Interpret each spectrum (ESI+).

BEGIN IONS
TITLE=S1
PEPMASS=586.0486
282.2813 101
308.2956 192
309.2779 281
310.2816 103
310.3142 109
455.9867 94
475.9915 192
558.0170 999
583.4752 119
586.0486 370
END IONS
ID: Mass differences fit C2H4 to 558.0170. Elutes at 578 s.

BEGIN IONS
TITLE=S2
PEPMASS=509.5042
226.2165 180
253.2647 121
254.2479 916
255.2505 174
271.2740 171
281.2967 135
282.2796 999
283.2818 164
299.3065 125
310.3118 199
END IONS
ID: [M+H]+ of C32H64N2O2; a weak lead is N-[2-(tetradecanoylamino)ethyl]hexadecanamide, CCCCCCCCCCCCCCCC(=O)NCCNC(=O)CCCCCCCCCCCCC or something close to it. Class: Fatty Acyls. Elutes at 568 s.
Possible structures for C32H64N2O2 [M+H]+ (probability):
  N-[2-(tetradecanoylamino)ethyl]hexadecanamide, CCCCCCCCCCCCCCCC(=O)NCCNC(=O)CCCCCCCCCCCCC, p=50%
  something else, p=50%
Annotated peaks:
  m/z 226.2165 C14H28NO+
  m/z 253.2647 C16H33N2+
  m/z 254.2479 C16H32NO+
  m/z 271.2740 C16H35N2O+
  m/z 282.2796 C18H36NO+
  m/z 299.3065 C18H39N2O+

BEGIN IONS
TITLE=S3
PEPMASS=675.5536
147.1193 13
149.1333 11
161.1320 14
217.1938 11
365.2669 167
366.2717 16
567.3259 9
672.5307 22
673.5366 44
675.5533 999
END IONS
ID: By mass alone: 161.1320 C12H17+. Ranked ion formulas (unconfirmed): C40H76NaO6+ (57% of fragment height). Elutes at 539 s.

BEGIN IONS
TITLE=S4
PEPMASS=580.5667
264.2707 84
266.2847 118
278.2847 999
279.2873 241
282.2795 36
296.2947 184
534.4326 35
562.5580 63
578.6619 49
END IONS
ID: A weak lead: Cer 37:1;O2, C37H73NO3, [M+H]+. Elutes at 555 s.
Annotated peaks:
  m/z 266.2847 C18H36N+
  m/z 278.2847 C19H36N+
  m/z 296.2947 C19H38NO+

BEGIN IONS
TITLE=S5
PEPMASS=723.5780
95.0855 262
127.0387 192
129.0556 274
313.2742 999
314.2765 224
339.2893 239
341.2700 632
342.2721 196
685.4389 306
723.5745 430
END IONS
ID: By mass alone: 127.0387 C6H7O3+, 95.0855 C7H11+. Elutes at 524 s.

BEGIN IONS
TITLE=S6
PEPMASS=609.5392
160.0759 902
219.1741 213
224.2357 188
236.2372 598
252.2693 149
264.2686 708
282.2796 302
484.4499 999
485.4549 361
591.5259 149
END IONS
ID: Ranked ion formulas (unconfirmed): C37H73N2O2S+ (44% of fragment height). Elutes at 557 s.

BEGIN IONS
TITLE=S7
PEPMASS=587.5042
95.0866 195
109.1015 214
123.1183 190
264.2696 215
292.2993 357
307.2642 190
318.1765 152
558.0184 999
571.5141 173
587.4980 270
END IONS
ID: Tentative composition C38H67O4+. Elutes at 540 s.

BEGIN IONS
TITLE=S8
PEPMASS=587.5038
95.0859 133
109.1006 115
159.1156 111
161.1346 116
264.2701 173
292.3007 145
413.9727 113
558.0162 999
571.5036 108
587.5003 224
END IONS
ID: Tentative composition C38H67O4+. This scan alone may not settle the call. Some main peaks are unassigned, so the spectrum may be mixed. Elutes at 543 s.

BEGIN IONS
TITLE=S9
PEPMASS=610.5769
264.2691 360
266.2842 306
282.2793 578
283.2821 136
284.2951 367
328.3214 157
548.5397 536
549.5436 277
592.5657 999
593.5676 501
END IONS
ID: Probably Cer 38:1;O3, C38H75NO4, as [M+H]+. Elutes at 527 s.
Annotated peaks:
  m/z 264.2691 C18H34N+
  m/z 266.2842 C18H36N+
  m/z 282.2793 C18H36NO+
  m/z 284.2951 C18H38NO+
  m/z 328.3214 C20H42NO2+
  m/z 548.5397 C36H70NO2+ (loss of C2H6O2)
  m/z 592.5657 C38H74NO3+ (loss of H2O)

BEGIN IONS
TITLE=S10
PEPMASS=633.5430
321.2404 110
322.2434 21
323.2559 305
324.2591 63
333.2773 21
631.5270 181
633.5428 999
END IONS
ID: Ranked ion formulas (unconfirmed): C38H74NaO5+ (75% of fragment height). Elutes at 540 s.

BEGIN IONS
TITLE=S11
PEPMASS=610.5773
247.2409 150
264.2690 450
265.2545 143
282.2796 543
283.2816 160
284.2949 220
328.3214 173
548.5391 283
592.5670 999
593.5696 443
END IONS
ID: Probably Cer 38:1;O3, C38H75NO4, as [M+H]+. Elutes at 530 s.
Annotated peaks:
  m/z 264.2690 C18H34N+
  m/z 282.2796 C18H36NO+
  m/z 284.2949 C18H38NO+
  m/z 328.3214 C20H42NO2+
  m/z 548.5391 C36H70NO2+ (loss of C2H6O2)
  m/z 592.5670 C38H74NO3+ (loss of H2O)

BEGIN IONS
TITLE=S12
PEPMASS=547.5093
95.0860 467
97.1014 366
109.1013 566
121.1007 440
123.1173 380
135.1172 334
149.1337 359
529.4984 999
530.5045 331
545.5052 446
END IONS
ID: Tentative composition C36H67O3+. Elutes at 565 s.
Annotated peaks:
  m/z 95.0860 C7H11+
  m/z 97.1014 C7H13+
  m/z 109.1013 C8H13+
  m/z 121.1007 C9H13+
  m/z 123.1173 C9H15+
  m/z 135.1172 C10H15+
  m/z 529.4984 C36H65O2+ (loss of H2O)

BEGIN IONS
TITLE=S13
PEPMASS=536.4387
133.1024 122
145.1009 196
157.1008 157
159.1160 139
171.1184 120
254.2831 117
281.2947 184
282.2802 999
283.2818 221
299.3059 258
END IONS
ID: By mass alone: 157.1008 C12H13+, 145.1009 C11H13+. Elutes at 531 s.

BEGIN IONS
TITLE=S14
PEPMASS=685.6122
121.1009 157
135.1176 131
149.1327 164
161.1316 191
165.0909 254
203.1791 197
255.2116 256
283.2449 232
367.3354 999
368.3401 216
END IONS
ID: Ranked ion formulas (unconfirmed): C45H81O4+ (49% of fragment height). If right, neutral C45H80O4, [M+H]+. Under C45H81O4+: fragment formulas: 367.3354 C27H43+, 255.2116 C19H27+, 203.1791 C15H23+, 165.0909 C10H13O2+, 161.1316 C12H17+, 149.1327 C11H17+, 135.1176 C10H15+, 121.1009 C9H13+. Elutes at 557 s.

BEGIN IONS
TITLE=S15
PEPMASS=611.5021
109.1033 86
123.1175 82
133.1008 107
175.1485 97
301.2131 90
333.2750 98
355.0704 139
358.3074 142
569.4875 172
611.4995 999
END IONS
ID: By mass alone: 133.1008 C10H13+. Elutes at 586 s.

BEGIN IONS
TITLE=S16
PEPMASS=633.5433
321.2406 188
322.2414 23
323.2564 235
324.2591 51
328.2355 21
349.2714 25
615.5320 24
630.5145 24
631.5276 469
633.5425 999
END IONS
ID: Ranked ion formulas (unconfirmed): C38H74NaO5+ (57% of fragment height). Elutes at 532 s.

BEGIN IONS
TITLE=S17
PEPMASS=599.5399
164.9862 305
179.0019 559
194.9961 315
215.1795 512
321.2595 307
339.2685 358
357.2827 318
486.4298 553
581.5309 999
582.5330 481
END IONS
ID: Tentative composition C40H71O3+. Elutes at 545 s.

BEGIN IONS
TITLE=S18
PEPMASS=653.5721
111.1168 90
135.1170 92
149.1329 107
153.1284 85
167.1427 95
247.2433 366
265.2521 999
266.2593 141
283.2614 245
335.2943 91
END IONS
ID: Tentative composition C40H77O6+. Elutes at 552 s.
Annotated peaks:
  m/z 111.1168 C8H15+
  m/z 135.1170 C10H15+
  m/z 149.1329 C11H17+
  m/z 167.1427 C11H19O+
  m/z 265.2521 C18H33O+
  m/z 335.2943 C22H39O2+

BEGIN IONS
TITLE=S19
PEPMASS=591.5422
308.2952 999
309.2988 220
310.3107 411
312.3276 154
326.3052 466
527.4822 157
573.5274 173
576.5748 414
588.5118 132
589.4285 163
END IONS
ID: No annotation. Elutes at 576 s.

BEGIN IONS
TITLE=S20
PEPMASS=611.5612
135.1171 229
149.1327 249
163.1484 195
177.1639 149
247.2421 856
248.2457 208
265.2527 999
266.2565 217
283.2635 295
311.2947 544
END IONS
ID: Tentative composition C38H75O5+. Elutes at 535 s.
Annotated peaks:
  m/z 135.1171 C10H15+
  m/z 149.1327 C11H17+
  m/z 163.1484 C12H19+
  m/z 177.1639 C13H21+
  m/z 247.2421 C18H31+
  m/z 265.2527 C18H33O+
  m/z 283.2635 C18H35O2+
  m/z 311.2947 C20H39O2+

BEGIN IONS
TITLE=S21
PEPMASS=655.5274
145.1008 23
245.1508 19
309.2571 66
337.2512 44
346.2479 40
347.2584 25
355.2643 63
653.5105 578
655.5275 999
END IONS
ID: Tentative composition C42H71O5+. This scan alone may not settle the call. Elutes at 517 s.

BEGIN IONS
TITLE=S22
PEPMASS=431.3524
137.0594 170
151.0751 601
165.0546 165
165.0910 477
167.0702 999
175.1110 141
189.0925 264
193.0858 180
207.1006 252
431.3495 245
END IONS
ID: Ion C28H47O3+, likely [M+H]+ of C28H46O3; structure open. Elutes at 534 s.
Possible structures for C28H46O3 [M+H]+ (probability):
  CC1=C(C)C2=C(CCC(C)(CCCC(C)CCCC(C)CCCC(C)C)O2)C(=O)C1=O, p=11%
  CC(=CCC1=C(O)C(C)=C(C)C(=O)C1=O)CCCC(C)CCCC(C)CCCC(C)C, p=6%
  Cc1c(O)cc2c(c1C)OC(C)(CCCC(C)CCCC(C)CCCC(C)C)CC2=O, p=5%
  Cc1c(O)cc2c(c1C=O)OC(C)(CCCC(C)CCCC(C)CCCC(C)C)CC2, p=3%
  something else, p=75%
Annotated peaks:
  m/z 137.0594 C8H9O2+
  m/z 151.0751 C9H11O2+
  m/z 165.0546 C9H9O3+
  m/z 165.0910 C10H13O2+
  m/z 167.0702 C9H11O3+
  m/z 175.1110 C12H15O+
  m/z 193.0858 C11H13O3+
  m/z 207.1006 C12H15O3+
  m/z 431.3495 C28H47O3+ precursor

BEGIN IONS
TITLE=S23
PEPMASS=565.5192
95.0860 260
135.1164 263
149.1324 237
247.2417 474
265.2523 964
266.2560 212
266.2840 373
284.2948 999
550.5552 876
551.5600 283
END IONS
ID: The ion is C36H69O4+. Elutes at 562 s.

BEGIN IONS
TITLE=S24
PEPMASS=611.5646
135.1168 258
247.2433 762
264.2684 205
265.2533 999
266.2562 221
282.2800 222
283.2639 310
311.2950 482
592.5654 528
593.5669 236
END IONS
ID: By mass alone: 135.1168 C10H15+. Elutes at 532 s.

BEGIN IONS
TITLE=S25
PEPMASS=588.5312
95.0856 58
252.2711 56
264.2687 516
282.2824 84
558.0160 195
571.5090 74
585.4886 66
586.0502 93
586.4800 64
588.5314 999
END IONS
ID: A weak lead: Cer 36:1;O2, C36H71NO3, [M+Na]+. Another ion of the same compound would help confirm this. Elutes at 521 s.
Annotated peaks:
  m/z 95.0856 C7H11+
  m/z 264.2687 C18H34N+
  m/z 588.5314 C36H71NNaO3+ precursor

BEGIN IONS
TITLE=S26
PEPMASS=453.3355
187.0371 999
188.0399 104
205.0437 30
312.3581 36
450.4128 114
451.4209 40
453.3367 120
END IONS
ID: Tentative composition C28H46NaO3+. Elutes at 529 s.
Possible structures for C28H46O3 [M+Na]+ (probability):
  Cc1c(O)cc2c(c1C=O)OC(C)(CCCC(C)CCCC(C)CCCC(C)C)CC2, p=11%
  Cc1cc(O)c(C=O)c2c1OC(C)(CCCC(C)CCCC(C)CCCC(C)C)CC2, p=10%
  CC(=O)c1c(O)ccc2c1OC(C)(CCCC(C)CCCC(C)CCCC(C)C)CC2, p=6%
  CC(=O)c1cc2c(cc1O)OC(C)(CCCC(C)CCCC(C)CCCC(C)C)CC2, p=4%
  something else, p=69%
Annotated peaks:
  m/z 187.0371 C9H8NaO3+
  m/z 453.3367 C28H46NaO3+ precursor

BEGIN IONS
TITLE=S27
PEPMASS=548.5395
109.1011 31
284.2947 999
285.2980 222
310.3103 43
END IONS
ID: Tentative composition C36H70NO2+. This scan alone may not settle the call. Elutes at 578 s.
Annotated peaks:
  m/z 284.2947 C18H38NO+
  m/z 310.3103 C20H40NO+

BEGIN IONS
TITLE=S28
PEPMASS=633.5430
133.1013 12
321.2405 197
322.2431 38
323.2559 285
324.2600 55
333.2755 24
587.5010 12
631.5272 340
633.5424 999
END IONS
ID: Ranked ion formulas (unconfirmed): C38H74NaO5+ (67% of fragment height). Elutes at 533 s.

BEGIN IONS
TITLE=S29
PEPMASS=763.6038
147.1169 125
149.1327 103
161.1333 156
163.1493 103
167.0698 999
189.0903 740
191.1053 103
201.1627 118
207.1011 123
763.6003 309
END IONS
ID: By mass alone: 149.1327 C11H17+, 147.1169 C11H15+. Elutes at 588 s.

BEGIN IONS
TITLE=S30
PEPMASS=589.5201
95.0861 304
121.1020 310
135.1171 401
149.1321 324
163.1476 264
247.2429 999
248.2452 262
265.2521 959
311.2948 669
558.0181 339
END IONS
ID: By mass alone: 163.1476 C12H19+, 149.1321 C11H17+, 135.1171 C10H15+. Elutes at 584 s.

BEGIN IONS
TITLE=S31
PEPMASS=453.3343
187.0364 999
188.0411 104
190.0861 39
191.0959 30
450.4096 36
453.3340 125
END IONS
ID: Tentative composition C28H46NaO3+. Another ion of the same compound would help confirm this. Elutes at 536 s.
Annotated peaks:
  m/z 187.0364 C9H8NaO3+
  m/z 453.3340 C28H46NaO3+ precursor

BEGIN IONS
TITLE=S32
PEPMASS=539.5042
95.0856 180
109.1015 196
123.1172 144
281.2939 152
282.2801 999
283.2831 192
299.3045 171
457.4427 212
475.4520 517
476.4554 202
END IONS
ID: The ion is C34H67O4+. This scan alone may not settle the call. Elutes at 553 s.

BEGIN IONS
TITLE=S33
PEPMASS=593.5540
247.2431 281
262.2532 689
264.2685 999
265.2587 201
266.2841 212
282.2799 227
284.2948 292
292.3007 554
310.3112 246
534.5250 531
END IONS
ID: No annotation. Elutes at 537 s.

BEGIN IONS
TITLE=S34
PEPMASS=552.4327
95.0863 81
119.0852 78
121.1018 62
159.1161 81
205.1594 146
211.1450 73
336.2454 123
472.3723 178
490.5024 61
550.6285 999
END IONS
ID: By mass alone: 119.0852 C9H11+. Elutes at 588 s.
